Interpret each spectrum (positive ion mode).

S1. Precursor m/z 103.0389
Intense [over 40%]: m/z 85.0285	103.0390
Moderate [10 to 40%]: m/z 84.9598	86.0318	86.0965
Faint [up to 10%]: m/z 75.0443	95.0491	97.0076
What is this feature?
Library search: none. Formula: undetermined. Mass differences fit H2O to 85.0285. Low-mass fragments fit 85.0285 C4H5O2+, 75.0443 C3H7O2+. Eluted at 2.0 min.

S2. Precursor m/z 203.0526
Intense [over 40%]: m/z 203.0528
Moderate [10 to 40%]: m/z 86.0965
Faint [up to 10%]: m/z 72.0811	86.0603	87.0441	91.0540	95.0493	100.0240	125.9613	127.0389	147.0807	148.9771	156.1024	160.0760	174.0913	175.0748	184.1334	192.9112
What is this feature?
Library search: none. Formula: undetermined. Low-mass fragments fit 91.0540 C7H7+, 87.0441 C4H7O2+. Eluted at 2.1 min.

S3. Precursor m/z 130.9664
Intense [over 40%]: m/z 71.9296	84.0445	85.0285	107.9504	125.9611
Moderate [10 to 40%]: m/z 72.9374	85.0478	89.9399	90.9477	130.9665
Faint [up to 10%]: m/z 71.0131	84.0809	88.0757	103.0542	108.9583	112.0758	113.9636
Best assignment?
Likely iron adduct ion: FeC2H5NO2+. Eluted at 2.1 min.

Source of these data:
Instrument: Q Exactive
Study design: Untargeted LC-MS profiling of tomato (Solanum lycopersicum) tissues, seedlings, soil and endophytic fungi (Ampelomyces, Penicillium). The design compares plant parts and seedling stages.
Run type: pooled QC
Method: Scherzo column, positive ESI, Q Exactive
Title: Tomato Endophyte Positive Mode
Tags: Tomato, Endophyte
